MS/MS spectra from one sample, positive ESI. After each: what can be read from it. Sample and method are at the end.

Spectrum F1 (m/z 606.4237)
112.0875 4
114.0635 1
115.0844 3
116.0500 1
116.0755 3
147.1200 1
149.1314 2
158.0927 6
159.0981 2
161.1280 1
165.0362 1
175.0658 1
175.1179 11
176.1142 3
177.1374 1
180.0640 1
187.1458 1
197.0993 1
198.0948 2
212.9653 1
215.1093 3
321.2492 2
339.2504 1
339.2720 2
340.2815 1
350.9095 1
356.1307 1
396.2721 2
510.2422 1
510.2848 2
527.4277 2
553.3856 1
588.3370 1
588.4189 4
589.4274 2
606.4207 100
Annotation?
Best ion formula, uncertain: C32H56N5O6+. Estimated probability 0.61. Eluted at 4.4 min.
Chance of each structure for C32H55N5O6 [M+H]+: CC(CCC(=O)NCC(=O)NC(CCCNC(=N)N)C(=O)O)C1CCC2C3CCC4CC(O)CCC4(C)C3CC(O)C12C (in silico), p=0.10; other, p=0.90
Annotated peaks: 112.0875 C5H10N3+; 116.0500 C8H6N+; 149.1314 C11H17+; 158.0927 C6H12N3O2+; 161.1280 C7H17N2O2+; 175.1179 C6H15N4O2+; 176.1142 C5H14N5O2+; 177.1374 C11H17N2+; 180.0640 C9H10NO3+; 187.1458 C14H19+; 321.2492 C14H33N4O4+; 339.2720 C18H35N4O2+; 340.2815 C20H38NO3+; 396.2721 C22H38NO5+; 606.4207 precursor

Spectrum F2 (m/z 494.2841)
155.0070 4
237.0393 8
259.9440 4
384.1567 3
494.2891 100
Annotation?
Best ion formula, uncertain: C23H45NO8P+. This scan alone may not settle the call. Eluted at 5.2 min.

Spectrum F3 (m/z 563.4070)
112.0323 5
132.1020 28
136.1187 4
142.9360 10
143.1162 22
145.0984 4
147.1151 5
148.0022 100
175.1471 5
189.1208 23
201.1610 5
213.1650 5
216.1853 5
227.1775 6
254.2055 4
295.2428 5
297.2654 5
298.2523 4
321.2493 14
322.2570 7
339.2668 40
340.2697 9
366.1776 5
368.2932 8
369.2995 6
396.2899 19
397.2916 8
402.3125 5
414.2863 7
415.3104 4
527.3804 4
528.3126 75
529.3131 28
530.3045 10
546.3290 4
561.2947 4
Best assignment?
Ion C32H55N2O6+, likely [M+H]+ of C32H54N2O6; structure open. This scan alone may not settle the call. Estimated probability 0.92. Eluted at 5.4 min.
Annotated peaks: 132.1020 C6H14NO2+; 143.1162 C7H15N2O+; 147.1151 C11H15+; 175.1471 C13H19+; 201.1610 C10H21N2O2+; 213.1650 C16H21+; 227.1775 C17H23+; 295.2428 C22H31+; 298.2523 C21H32N+; 322.2570 C16H36NO5+; 339.2668 C24H35O+; 368.2932 C25H38NO+ (loss of C7H17NO5); 369.2995 C22H41O4+ (loss of C10H14N2O2); 402.3125 C29H40N+ (loss of C3H15NO6)

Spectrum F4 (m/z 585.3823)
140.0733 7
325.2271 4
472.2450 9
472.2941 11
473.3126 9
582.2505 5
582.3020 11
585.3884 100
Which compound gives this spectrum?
Ion formula C32H54N2NaO6+; adduct and structure open. This scan alone may not settle the call. Eluted at 5.5 min.

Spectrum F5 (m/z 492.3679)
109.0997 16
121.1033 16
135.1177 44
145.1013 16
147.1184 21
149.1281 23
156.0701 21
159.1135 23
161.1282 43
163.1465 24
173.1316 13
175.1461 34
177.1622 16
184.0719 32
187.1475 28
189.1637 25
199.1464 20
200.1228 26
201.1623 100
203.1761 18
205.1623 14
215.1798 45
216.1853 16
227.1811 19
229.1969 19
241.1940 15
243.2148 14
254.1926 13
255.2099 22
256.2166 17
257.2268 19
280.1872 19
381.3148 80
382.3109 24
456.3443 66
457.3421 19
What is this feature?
Neutral losses: 2 H2O to 456.3443. Low-mass fragments fit 145.1013 C11H13+, 135.1177 C10H15+. Eluted at 5.8 min.

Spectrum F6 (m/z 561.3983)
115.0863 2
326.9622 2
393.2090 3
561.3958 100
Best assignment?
[M+Na]+ of C28H58O9; probably Octaethylene glycol monododecyl ether, CCCCCCCCCCCCOCCOCCOCCOCCOCCOCCOCCOCCO or a near isomer. Eluted at 6.5 min.

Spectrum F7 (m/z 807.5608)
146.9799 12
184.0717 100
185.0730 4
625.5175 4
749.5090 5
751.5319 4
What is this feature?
Best ion formula, uncertain: C45H80N2O8P+. This scan alone may not settle the call. Estimated probability 0.69. Eluted at 8.7 min.
Annotated peaks: 184.0717 C5H15NO4P+; 749.5090 C43H74O8P+ (loss of C2H6N2)

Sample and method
Source given for the study: animalia
MS platform: maXis
Preparation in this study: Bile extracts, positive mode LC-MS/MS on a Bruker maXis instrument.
Material: bile
Method: positive mode LC-MS/MS, maXis
Study: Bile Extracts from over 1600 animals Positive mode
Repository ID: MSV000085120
